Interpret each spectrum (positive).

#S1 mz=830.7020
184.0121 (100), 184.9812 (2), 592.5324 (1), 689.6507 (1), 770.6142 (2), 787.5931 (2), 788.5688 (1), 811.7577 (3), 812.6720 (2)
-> Best ion formula, uncertain: C48H97NO7P+. A better scan would help confirm this. tR 24.9 min.

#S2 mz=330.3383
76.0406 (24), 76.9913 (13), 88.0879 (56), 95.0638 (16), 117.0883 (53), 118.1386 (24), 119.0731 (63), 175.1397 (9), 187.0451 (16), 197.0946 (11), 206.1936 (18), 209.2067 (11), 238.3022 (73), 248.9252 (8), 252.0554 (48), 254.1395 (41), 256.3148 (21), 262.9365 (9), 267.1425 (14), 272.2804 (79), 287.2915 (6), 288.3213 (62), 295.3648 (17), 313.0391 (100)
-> Best ion formula, uncertain: C20H44NO2+. Some main peaks are unassigned, so the spectrum may be mixed. tR 24.9 min.

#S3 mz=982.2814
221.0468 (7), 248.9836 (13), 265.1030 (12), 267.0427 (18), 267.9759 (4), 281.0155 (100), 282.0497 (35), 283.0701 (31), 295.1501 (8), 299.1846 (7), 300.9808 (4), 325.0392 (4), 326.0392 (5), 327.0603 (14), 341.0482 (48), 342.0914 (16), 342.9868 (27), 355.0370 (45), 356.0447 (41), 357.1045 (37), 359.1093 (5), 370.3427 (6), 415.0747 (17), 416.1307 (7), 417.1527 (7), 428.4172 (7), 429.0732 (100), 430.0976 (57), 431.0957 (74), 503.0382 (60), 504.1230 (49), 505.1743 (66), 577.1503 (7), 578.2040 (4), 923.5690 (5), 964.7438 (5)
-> Likely siloxane background ion. A better scan would help confirm this. tR 24.9 min.

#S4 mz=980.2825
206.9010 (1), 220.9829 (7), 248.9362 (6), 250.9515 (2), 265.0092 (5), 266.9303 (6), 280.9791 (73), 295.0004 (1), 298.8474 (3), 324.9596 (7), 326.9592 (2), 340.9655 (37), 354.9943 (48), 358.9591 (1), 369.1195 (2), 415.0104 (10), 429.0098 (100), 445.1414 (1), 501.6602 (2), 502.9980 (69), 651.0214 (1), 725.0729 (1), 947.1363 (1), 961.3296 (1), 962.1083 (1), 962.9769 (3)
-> Likely siloxane background ion. A better scan would help confirm this. tR 24.9 min.

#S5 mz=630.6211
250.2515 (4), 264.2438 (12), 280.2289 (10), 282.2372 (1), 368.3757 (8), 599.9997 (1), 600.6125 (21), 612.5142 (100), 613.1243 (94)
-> The ion is C42H80NO2+. A better scan would help confirm this. Some main peaks are unassigned, so the spectrum may be mixed. tR 24.8 min.

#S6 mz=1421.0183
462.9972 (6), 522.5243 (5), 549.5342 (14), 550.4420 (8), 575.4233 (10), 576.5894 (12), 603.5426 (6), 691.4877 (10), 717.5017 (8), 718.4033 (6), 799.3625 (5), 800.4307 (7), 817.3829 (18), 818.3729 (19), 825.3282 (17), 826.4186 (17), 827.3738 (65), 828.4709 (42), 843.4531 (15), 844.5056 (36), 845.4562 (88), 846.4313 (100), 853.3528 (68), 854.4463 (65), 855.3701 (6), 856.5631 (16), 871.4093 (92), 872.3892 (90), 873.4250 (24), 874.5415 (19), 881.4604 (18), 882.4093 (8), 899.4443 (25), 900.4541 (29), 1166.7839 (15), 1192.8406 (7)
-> Best ion formula, uncertain: C77H146NO17P2+. The selected precursor is its M+2 isotope peak. tR 25.0 min.

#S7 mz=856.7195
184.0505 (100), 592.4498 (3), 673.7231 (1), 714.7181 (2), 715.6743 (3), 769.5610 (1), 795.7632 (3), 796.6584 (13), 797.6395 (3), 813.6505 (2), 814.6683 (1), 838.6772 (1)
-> Best ion formula, uncertain: C50H99NO7P+. A better scan would help confirm this. tR 24.9 min.

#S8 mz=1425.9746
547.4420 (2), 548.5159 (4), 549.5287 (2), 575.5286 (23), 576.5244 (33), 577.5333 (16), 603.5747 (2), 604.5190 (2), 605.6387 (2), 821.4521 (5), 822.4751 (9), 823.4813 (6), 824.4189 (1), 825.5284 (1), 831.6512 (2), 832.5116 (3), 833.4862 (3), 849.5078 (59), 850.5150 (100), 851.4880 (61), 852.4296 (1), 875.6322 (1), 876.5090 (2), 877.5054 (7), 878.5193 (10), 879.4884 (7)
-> Best ion formula, uncertain: C77H142NaO17P2+. The selected precursor is its M+2 isotope peak. tR 25.1 min.

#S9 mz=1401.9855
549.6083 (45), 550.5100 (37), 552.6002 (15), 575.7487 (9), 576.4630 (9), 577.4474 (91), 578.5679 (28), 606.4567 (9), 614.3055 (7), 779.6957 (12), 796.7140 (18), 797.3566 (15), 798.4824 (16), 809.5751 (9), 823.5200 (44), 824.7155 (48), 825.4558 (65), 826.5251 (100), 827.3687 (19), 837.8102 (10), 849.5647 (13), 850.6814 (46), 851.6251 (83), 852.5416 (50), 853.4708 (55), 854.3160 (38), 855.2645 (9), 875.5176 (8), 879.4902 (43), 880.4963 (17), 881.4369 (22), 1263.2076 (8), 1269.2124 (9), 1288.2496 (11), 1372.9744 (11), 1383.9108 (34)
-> Best ion formula, uncertain: C77H143O17P2+. Another ion of the same compound would help confirm this. Some main peaks are unassigned, so the spectrum may be mixed. tR 25.0 min.

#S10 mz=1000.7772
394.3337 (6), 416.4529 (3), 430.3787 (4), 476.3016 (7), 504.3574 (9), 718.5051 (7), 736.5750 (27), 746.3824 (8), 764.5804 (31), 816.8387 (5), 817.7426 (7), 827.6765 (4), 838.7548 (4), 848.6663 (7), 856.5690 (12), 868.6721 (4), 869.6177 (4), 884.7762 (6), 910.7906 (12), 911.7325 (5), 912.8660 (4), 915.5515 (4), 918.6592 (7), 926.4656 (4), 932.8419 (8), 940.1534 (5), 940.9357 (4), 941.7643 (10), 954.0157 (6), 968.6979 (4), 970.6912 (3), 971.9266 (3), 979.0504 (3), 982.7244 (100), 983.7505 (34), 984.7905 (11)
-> Best ion formula, uncertain: C60H107NO8P+. A better scan would help confirm this. tR 25.0 min.

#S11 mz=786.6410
95.0861 (4, C7H11+), 97.1017 (5, C7H13+), 109.1018 (3), 111.1175 (2), 121.1017 (2), 123.1176 (2), 135.1175 (2), 149.1335 (2), 184.0744 (31, C5H15NO4P+), 266.2861 (1), 294.3172 (9, C20H40N+), 303.3072 (2), 312.3285 (1), 313.2752 (4), 321.3174 (4, C22H41O+), 339.2923 (1), 364.2631 (2), 367.3225 (8, C23H43O3+), 392.2948 (15, C20H43NO4P+), 395.3542 (100, C25H47O3+), 395.4300 (1), 423.3853 (11, C27H51O3+), 466.3316 (1)
-> Tentatively the lipid PE O-40:2 (C45H88NO7P, [M+H]+). tR 24.9 min.

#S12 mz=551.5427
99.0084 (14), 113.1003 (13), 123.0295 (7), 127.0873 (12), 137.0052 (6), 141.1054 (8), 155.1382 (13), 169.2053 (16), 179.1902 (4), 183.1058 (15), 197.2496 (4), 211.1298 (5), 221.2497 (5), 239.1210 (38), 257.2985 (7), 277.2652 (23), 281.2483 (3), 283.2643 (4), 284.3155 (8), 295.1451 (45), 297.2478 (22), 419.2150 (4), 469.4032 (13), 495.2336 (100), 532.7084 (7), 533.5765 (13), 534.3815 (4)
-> Best ion formula, uncertain: C36H71O3+. Another ion of the same compound would help confirm this. tR 24.9 min.

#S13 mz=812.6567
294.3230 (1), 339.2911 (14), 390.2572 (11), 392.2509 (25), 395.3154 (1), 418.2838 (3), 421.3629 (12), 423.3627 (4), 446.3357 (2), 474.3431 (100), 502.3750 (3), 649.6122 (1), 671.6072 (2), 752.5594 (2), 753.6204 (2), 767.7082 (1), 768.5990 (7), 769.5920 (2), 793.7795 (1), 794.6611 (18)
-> Best ion formula, uncertain: C47H91NO7P+. tR 25.0 min.

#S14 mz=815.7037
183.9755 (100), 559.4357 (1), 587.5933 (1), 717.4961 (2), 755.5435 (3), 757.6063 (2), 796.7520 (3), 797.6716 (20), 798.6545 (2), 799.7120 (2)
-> Best ion formula, uncertain: C47H96N2O6P+. tR 24.8 min.

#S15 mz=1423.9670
95.0861 (5, C7H11+), 97.1016 (2), 107.0862 (1), 109.1018 (3), 111.1175 (1), 121.1017 (4), 123.1171 (2), 135.1178 (4), 137.1334 (1), 149.1336 (2), 163.1490 (1), 176.9931 (3), 195.0043 (3), 219.2116 (2), 237.2228 (6, C16H29O+), 247.2441 (2), 256.9602 (11, C3H8NaO8P2+), 265.2542 (6, C18H33O+), 274.9145 (1), 274.9709 (100, C3H10NaO9P2+), 311.2609 (1), 547.4737 (5), 567.2146 (1), 575.5067 (95), 585.2216 (3), 595.2416 (2), 603.5391 (5), 849.4692 (8)
-> Tentatively the lipid CL 68:4 (C77H142O17P2, [M+Na]+). tR 25.0 min.

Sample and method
Organism: Homo sapiens
Acquired on: LTQ Orbitrap Velos
Study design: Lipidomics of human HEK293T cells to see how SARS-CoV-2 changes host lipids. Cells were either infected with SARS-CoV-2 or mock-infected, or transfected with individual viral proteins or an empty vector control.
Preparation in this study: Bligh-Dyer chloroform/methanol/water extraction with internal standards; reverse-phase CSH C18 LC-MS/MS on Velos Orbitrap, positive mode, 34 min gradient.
Time: 48 h
Treatment: viral protein NSP8 plasmid
Material: cells
Strain: HEK293T
Study: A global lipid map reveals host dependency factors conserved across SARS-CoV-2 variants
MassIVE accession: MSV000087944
